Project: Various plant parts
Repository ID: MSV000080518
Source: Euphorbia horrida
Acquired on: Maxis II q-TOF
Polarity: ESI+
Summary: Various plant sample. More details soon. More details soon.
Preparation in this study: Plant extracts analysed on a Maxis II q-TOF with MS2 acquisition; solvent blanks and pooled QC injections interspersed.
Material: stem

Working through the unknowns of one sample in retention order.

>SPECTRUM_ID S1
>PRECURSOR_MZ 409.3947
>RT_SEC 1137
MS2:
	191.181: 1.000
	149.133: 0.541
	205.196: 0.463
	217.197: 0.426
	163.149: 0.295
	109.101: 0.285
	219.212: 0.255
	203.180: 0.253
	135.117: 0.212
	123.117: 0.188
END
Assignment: Small ions: 163.149 C12H19+, 149.133 C11H17+, 135.117 C10H15+.

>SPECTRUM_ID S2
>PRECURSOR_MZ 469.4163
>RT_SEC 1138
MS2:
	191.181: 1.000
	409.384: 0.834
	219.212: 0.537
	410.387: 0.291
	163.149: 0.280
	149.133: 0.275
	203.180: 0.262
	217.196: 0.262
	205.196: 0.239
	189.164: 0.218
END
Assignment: Small ions: 163.149 C12H19+, 149.133 C11H17+. Ranked ion formulas (unconfirmed): C31H53N2O+ 0.49.

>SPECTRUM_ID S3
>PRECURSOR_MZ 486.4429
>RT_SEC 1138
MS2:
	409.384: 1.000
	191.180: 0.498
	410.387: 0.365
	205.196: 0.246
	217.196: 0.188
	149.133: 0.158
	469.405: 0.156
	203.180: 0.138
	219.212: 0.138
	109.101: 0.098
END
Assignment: Small ions: 149.133 C11H17+. Ranked ion formulas (unconfirmed): C31H56N3O+ 0.17.

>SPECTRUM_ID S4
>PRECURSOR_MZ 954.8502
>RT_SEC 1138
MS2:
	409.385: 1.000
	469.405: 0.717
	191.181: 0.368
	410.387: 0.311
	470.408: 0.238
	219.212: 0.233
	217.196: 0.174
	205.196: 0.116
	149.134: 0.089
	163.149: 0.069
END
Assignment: Small ions: 163.149 C12H19+, 149.134 C11H17+.

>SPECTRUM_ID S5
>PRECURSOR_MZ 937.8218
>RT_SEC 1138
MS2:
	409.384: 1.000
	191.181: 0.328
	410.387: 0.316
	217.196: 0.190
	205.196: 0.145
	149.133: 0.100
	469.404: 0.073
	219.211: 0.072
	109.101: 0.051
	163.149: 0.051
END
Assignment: Small ions: 163.149 C12H19+, 149.133 C11H17+.

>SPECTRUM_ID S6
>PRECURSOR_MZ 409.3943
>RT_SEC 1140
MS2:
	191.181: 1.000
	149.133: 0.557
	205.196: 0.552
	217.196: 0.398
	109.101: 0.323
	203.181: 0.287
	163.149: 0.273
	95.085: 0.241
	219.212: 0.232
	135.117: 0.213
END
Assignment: Small ions: 163.149 C12H19+, 149.133 C11H17+.

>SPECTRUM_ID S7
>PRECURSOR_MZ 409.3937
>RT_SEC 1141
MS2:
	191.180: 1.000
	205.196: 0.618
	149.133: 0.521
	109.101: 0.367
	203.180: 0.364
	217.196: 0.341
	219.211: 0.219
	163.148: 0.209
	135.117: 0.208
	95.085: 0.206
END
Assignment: Small ions: 149.133 C11H17+, 135.117 C10H15+.

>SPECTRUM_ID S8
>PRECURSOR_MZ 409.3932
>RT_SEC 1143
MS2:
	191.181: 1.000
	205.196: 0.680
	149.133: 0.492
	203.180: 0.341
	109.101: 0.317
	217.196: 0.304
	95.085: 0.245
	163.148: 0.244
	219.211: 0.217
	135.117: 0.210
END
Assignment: Small ions: 163.148 C12H19+, 149.133 C11H17+, 135.117 C10H15+.

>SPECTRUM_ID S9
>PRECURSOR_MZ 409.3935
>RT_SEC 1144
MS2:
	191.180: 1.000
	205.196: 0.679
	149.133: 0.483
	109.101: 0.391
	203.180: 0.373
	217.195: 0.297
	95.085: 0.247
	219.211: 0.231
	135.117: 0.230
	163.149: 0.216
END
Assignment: Small ions: 163.149 C12H19+, 149.133 C11H17+.

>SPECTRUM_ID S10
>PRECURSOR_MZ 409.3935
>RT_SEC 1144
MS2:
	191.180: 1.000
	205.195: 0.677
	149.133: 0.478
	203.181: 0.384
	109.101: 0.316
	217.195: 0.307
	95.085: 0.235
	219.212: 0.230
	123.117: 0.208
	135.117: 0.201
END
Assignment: Small ions: 149.133 C11H17+.

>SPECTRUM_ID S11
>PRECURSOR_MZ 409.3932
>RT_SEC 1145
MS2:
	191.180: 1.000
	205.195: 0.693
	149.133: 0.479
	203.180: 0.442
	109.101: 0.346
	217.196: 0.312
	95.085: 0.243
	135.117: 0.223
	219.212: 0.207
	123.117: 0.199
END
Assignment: Small ions: 149.133 C11H17+, 123.117 C9H15+.

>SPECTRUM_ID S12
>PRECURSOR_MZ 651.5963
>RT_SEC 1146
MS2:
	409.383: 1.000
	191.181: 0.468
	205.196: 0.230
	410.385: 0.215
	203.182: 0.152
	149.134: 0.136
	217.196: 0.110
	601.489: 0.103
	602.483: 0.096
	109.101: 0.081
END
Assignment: Small ions: 149.134 C11H17+.

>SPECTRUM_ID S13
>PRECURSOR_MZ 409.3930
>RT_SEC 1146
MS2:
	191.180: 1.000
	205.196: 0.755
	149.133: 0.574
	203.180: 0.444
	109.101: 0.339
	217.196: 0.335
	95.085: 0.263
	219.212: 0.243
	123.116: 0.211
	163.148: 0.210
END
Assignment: Small ions: 149.133 C11H17+.

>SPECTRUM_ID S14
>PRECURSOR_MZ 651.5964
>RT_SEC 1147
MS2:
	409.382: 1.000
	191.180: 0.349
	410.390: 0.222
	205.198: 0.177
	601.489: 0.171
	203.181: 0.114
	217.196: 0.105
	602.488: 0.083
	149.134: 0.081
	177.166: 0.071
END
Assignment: Small ions: 149.134 C11H17+.

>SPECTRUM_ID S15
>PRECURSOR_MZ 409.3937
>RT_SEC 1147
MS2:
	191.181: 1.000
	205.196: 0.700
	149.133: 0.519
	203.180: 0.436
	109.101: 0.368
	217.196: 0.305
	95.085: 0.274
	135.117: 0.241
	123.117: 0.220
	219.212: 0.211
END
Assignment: Small ions: 149.133 C11H17+.
